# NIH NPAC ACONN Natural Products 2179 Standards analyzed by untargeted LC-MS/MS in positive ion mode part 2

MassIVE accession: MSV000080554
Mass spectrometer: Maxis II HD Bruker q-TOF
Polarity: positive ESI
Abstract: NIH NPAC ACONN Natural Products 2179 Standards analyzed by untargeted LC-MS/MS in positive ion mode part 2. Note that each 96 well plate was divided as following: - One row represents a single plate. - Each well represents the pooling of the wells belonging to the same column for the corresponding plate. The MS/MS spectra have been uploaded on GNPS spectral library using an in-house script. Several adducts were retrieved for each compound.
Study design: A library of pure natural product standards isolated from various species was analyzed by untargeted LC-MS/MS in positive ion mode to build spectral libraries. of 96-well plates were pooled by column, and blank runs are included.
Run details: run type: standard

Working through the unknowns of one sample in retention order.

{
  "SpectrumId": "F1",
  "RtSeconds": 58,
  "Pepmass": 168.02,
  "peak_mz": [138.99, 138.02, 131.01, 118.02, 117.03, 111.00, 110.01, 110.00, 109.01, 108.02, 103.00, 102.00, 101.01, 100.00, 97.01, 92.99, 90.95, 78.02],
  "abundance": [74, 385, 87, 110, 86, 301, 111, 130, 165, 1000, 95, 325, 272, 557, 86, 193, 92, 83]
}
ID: Probably not a sample metabolite as such: magnesium adduct ion, MgC5H8N2OS+. (p = 0.67)

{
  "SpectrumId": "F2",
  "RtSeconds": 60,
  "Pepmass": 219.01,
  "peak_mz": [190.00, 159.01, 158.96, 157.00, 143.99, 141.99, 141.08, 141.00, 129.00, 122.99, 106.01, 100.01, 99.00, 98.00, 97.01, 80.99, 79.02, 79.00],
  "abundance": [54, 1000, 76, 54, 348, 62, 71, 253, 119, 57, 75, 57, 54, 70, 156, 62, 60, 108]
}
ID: Likely inorganic or metal-containing ion. A better scan would help confirm this. (p = 0.59)

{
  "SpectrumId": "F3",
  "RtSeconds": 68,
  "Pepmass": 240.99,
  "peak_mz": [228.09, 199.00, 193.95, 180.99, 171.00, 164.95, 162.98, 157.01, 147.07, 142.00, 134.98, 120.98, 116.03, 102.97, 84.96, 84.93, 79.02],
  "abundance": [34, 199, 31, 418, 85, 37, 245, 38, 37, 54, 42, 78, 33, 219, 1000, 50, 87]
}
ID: Likely inorganic or metal-containing ion. (p = 0.80)

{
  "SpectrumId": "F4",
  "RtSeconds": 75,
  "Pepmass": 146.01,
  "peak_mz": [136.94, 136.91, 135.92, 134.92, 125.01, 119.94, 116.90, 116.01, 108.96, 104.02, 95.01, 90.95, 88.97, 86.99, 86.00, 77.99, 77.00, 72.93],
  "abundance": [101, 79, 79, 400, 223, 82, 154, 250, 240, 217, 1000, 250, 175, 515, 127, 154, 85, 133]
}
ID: Likely inorganic or metal-containing ion. A better scan would help confirm this. (p = 0.75)

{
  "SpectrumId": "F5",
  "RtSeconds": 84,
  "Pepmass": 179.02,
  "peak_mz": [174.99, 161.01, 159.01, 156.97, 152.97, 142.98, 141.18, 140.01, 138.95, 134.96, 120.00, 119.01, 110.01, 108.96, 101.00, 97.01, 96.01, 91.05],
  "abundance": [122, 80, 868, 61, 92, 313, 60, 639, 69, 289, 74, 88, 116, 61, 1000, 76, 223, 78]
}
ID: Ion formula probably C4H12NaO2S2+. A better scan would help confirm this.

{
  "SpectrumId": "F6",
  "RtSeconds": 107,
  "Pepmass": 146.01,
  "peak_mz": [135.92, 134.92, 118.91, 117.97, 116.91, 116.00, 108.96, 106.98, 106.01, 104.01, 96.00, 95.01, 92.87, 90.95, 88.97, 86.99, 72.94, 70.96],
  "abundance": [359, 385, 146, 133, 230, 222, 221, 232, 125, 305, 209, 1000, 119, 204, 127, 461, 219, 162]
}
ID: Likely inorganic or metal-containing ion. A better scan would help confirm this. (p = 0.78)

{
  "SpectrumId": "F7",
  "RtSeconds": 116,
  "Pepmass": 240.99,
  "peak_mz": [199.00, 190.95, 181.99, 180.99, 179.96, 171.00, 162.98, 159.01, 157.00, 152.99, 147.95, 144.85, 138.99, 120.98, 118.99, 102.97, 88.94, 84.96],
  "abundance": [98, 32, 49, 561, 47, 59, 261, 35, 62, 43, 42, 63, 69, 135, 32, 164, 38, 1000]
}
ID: Likely inorganic or metal-containing ion. (p = 0.80)

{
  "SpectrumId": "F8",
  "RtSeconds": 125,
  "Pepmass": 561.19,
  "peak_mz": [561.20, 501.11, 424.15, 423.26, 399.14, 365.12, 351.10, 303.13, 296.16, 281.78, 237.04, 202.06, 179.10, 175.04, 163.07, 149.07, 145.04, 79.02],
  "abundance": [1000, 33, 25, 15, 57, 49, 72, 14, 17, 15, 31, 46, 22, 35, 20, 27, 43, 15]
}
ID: Composition C26H34NaO12+; not identified further. Class: Lignan glycosides. A better scan would help confirm this. (p = 0.91)

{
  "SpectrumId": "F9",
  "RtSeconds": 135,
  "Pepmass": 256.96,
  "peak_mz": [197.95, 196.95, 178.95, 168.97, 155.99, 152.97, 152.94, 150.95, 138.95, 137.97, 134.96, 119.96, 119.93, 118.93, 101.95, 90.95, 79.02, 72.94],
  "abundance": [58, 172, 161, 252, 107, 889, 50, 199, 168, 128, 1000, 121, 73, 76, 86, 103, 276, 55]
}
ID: Likely inorganic or metal-containing ion. (p = 0.80)

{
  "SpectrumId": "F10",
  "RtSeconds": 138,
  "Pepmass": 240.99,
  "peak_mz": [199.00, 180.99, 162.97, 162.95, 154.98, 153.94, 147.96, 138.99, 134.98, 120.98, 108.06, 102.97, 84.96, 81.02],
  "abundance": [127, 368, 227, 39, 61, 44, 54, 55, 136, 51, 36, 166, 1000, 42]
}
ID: Likely inorganic or metal-containing ion. (p = 0.80)

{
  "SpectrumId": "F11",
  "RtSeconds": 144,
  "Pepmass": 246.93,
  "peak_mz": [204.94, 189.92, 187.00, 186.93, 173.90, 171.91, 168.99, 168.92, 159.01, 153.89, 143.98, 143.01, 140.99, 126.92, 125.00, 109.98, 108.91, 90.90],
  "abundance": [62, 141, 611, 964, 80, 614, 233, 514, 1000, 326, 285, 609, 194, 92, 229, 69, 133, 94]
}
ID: Likely inorganic or metal-containing ion. A better scan would help confirm this. (p = 0.68)

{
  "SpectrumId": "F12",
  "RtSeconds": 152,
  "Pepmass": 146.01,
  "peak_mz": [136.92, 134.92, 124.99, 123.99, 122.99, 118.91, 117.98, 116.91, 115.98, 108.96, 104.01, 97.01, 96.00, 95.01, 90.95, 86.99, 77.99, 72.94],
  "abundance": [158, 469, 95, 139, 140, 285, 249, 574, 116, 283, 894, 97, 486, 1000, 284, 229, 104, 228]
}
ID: Likely inorganic or metal-containing ion. A better scan would help confirm this. (p = 0.78)

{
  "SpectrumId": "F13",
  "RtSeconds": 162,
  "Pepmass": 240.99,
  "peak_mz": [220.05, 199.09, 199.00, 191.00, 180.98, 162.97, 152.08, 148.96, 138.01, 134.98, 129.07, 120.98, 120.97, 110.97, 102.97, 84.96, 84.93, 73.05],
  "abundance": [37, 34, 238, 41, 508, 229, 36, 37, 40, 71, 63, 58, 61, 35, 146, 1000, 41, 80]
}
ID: Likely inorganic or metal-containing ion. (p = 0.80)

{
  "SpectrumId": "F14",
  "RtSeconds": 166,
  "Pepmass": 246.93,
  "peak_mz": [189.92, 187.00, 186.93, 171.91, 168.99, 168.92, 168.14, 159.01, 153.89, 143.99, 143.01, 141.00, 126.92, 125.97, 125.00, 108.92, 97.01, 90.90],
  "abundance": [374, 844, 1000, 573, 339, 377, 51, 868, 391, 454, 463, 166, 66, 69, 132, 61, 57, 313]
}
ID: Likely inorganic or metal-containing ion. A better scan would help confirm this. (p = 0.75)

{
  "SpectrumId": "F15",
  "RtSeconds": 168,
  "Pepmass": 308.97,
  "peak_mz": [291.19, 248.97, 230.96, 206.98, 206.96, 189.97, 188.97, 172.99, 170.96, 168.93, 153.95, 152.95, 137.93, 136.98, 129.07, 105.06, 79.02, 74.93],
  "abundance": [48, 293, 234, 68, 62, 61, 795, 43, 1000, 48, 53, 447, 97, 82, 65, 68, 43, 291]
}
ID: Likely inorganic or metal-containing ion. (p = 0.80)
